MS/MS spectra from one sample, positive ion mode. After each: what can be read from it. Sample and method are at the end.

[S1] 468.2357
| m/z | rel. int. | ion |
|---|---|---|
| 468.2337 | 15 | C20H39NO9P+ precursor |
| 465.2466 | 4 |  |
| 450.2271 | 7 | C20H37NO8P+ (H2O lost) |
| 184.0731 | 100 |  |
| 133.0855 | 3 |  |
| 124.9993 | 9 | C2H6O4P+ |
| 104.1071 | 18 | C5H14NO+ |
| 86.0966 | 4 | C5H12N+ |
Annotation: Tentatively the lipid LPC 12:2;O2 (C20H38NO9P, [M+H]+). Retention time: 259 s.

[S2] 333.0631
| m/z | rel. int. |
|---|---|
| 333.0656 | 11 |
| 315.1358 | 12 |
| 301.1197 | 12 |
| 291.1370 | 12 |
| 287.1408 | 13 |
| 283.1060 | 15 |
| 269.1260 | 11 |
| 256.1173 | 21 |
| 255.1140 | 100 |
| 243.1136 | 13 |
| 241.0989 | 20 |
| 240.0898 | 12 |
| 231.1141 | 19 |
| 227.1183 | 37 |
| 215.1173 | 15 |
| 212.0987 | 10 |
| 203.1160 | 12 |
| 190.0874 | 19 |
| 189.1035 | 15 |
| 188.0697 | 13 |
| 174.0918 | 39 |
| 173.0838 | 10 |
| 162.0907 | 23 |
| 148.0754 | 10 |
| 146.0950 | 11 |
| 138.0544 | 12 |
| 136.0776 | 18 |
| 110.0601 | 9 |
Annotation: The ion is C12H14N4NaO4S+. This ion alone may not settle the call. Much of the strong signal is not assigned to this ion. Retention time: 264 s.

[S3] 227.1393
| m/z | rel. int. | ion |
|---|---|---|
| 180.0632 | 4 |  |
| 171.0559 | 9 |  |
| 158.0640 | 5 |  |
| 157.0606 | 100 | C6H9N2O3+ (C5H10 lost) |
| 129.0663 | 20 | C5H9N2O2+ (C6H10O lost) |
| 123.0804 | 4 | C8H11O+ (C3H8N2O2 lost) |
| 114.0551 | 18 | C5H8NO2+ (C6H11NO lost) |
| 112.9900 | 4 |  |
| 98.0328 | 8 |  |
| 97.0287 | 90 | C5H5O2+ (C6H14N2O lost) |
| 86.0607 | 7 | C4H8NO+ (C7H11NO2 lost) |
Annotation: [M+H]+ of C11H18N2O3; best candidate, uncertain: pentobarbital, CCCC(C)C1(CC)C(=O)NC(=O)NC1=O. Likely class: Azolidines. Retention time: 285 s.
Structure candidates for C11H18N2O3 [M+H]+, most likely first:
- 58% pentobarbital, CCCC(C)C1(CC)C(=O)NC(=O)NC1=O
- 6% 5-ethyl-5-pentan-3-yl-1,3-diazinane-2,4,6-trione, CCC(CC)C1(CC)C(=O)NC(=O)NC1=O
- 6% Amobarbital, CCC1(CCC(C)C)C(=O)N=C(O)NC1=O
- 5% 5-ethyl-1-pentan-2-yl-1,3-diazinane-2,4,6-trione, CCCC(C)N1C(=O)NC(=O)C(CC)C1=O
- 25% none of these

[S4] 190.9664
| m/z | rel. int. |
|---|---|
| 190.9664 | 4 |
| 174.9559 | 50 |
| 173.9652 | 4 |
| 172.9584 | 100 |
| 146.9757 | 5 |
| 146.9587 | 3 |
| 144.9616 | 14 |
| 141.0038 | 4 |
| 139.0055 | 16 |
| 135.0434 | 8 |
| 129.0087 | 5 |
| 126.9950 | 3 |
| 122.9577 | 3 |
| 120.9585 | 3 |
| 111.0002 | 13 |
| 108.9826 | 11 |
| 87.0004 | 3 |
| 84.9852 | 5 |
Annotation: C7H5Cl2O2+; most likely C7H4Cl2O2 as [M+H]+. No structure assigned. Retention time: 295 s.

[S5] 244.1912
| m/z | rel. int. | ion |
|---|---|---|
| 209.1546 | 13 | C13H21O2+ (H2O + NH3 lost) |
| 208.1710 | 10 | C13H22NO+ (2 H2O lost) |
| 198.1849 | 20 | C12H24NO+ (CH2O2 lost) |
| 181.1608 | 16 |  |
| 180.1741 | 100 |  |
| 173.1329 | 13 | C13H17+ (H9NO3 lost) |
| 163.1486 | 48 | C12H19+ (CH7NO3 lost) |
| 156.1749 | 13 | C10H22N+ (C3H4O3 lost) |
| 147.1166 | 10 | C11H15+ (C2H11NO3 lost) |
| 139.1113 | 11 | C9H15O+ (C4H11NO2 lost) |
| 138.1299 | 13 |  |
| 135.1171 | 16 | C10H15+ (C3H11NO3 lost) |
| 131.0865 | 15 | C10H11+ (C3H15NO3 lost) |
| 124.1110 | 27 |  |
| 121.1016 | 36 | C9H13+ (C4H13NO3 lost) |
| 114.0916 | 14 | C6H12NO+ (C7H14O2 lost) |
| 110.0964 | 13 | C7H12N+ (C6H14O3 lost) |
| 107.0858 | 27 | C8H11+ (C5H15NO3 lost) |
| 100.0766 | 13 | C5H10NO+ (C8H16O2 lost) |
| 97.1021 | 21 | C7H13+ (C6H13NO3 lost) |
| 97.0656 | 20 | C6H9O+ (C7H17NO2 lost) |
| 95.0851 | 40 | C7H11+ (C6H15NO3 lost) |
| 93.0697 | 28 | C7H9+ (C6H17NO3 lost) |
| 91.0536 | 10 | C7H7+ (C6H19NO3 lost) |
| 83.0858 | 55 | C6H11+ (C7H15NO3 lost) |
| 81.0696 | 23 | C6H9+ (C7H17NO3 lost) |
| 79.0537 | 20 | C6H7+ (C7H19NO3 lost) |
| 69.0703 | 11 | C5H9+ (C8H17NO3 lost) |
Annotation: C13H26NO3+; most likely C13H25NO3 as [M+H]+. No structure assigned. Retention time: 305 s.
Structure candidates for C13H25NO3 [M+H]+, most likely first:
- 14% 13-amino-13-oxotridecanoic acid, NC(=O)CCCCCCCCCCCC(=O)O (in silico)
- 86% none of these

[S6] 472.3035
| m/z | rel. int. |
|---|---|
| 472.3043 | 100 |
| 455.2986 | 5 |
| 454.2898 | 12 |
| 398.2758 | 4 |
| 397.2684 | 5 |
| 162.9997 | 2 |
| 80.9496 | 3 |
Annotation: The ion is C26H43NNaO5+. A better scan would help confirm this. Retention time: 353 s.

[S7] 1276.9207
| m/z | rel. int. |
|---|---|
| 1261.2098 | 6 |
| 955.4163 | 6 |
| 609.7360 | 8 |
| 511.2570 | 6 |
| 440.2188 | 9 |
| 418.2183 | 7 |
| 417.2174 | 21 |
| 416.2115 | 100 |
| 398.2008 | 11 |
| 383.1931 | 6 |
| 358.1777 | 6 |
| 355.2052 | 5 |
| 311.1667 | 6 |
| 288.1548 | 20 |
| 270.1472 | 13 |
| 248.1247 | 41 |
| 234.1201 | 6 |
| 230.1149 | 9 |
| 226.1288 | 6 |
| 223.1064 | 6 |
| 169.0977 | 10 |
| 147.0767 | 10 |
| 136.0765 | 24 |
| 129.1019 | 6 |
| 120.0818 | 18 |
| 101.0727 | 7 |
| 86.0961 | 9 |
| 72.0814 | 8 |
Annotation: Fragments with one fitting formula: 169.0977 C8H13N2O2+, 147.0767 C5H11N2O3+, 136.0765 C8H10NO+, 72.0814 C4H10N+. Possible markers: 136.0765 (tyrosine immonium). Retention time: 374 s.

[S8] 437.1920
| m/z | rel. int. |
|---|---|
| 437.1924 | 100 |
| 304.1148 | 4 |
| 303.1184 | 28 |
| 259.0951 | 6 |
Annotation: Ion formula probably C24H30NaO6+. A better scan would help confirm this. Retention time: 375 s.

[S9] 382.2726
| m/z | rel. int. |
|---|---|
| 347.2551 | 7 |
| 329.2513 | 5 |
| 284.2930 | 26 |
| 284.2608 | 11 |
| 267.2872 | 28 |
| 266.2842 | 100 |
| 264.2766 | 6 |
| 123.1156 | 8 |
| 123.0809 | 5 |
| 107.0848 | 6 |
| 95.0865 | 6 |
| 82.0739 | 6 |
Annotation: The ion is C18H41NO5P+. Retention time: 388 s.

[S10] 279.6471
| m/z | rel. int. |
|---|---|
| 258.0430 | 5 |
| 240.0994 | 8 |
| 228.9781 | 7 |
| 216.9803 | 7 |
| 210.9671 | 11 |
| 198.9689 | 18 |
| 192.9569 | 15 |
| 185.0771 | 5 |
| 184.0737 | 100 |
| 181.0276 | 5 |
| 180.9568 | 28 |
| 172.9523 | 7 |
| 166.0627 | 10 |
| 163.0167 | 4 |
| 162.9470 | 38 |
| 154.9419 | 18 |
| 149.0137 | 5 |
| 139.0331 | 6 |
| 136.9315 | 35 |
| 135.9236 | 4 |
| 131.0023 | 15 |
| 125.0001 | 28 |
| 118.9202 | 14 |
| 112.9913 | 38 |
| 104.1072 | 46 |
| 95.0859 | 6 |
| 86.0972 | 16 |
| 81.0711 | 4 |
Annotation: Not annotated. Retention time: 406 s.

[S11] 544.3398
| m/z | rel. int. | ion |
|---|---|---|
| 544.3394 | 16 | C28H51NO7P+ precursor |
| 526.3290 | 4 | C28H49NO6P+ (H2O lost) |
| 483.2481 | 11 |  |
| 185.0765 | 6 |  |
| 184.0736 | 100 |  |
| 125.0002 | 6 | C2H6O4P+ |
| 104.1075 | 28 | C5H14NO+ |
| 86.0969 | 5 | C5H12N+ |
Annotation: Likely the lipid LPC 20:4 (C28H50NO7P, [M+H]+). Retention time: 408 s.

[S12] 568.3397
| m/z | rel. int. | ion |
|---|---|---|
| 568.3386 | 17 | C30H51NO7P+ precursor |
| 566.3192 | 7 |  |
| 550.3288 | 3 |  |
| 508.2522 | 17 |  |
| 507.2492 | 52 |  |
| 185.0770 | 5 |  |
| 184.0735 | 100 |  |
| 146.9825 | 13 |  |
| 125.0002 | 6 | C2H6O4P+ |
| 105.1095 | 3 |  |
| 104.1072 | 45 | C5H14NO+ |
| 86.0974 | 6 | C5H12N+ |
Annotation: Likely the lipid LPC 22:6 (C30H50NO7P, [M+H]+). A better scan would help confirm this. Retention time: 408 s.

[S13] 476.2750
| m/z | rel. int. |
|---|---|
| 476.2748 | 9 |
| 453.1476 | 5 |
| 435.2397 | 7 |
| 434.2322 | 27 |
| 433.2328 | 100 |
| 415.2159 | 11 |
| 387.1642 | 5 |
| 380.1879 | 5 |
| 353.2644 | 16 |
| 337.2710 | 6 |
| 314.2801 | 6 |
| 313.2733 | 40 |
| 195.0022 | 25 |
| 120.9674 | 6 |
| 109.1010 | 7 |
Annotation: The ion is C21H44NNaO7P+. This ion alone may not settle the call. Retention time: 416 s.

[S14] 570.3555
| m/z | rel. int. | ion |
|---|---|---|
| 570.3582 | 11 | C30H53NO7P+ precursor |
| 568.3386 | 6 |  |
| 552.3326 | 5 |  |
| 534.2842 | 6 |  |
| 496.3380 | 6 |  |
| 483.2392 | 5 |  |
| 482.7402 | 10 |  |
| 475.2160 | 10 |  |
| 457.1971 | 5 |  |
| 431.1846 | 5 |  |
| 185.0756 | 10 |  |
| 184.0742 | 100 |  |
| 146.9791 | 6 |  |
| 104.1069 | 58 | C5H14NO+ |
| 86.0973 | 10 | C5H12N+ |
Annotation: Ion formula probably C30H53NO7P+. Retention time: 418 s.

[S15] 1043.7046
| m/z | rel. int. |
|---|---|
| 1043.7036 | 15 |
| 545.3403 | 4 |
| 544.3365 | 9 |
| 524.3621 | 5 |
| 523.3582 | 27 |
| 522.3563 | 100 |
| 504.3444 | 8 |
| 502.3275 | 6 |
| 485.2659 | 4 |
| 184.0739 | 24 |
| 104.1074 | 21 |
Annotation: The ion is C52H105N2O14P2+. Much of the strong signal is not assigned to this ion. Retention time: 429 s.

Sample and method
Organism: Homo sapiens
Acquired on: maXis
Preparation in this study: Plasma extracts analysed by reversed-phase C18 LC-MS/MS on a maXis QTOF in positive mode.
Sample: method: C18 reversed phase, positive mode, maXis QTOF; material: blood plasma
Title: ONR - Human-Plasma - QTOF
Repository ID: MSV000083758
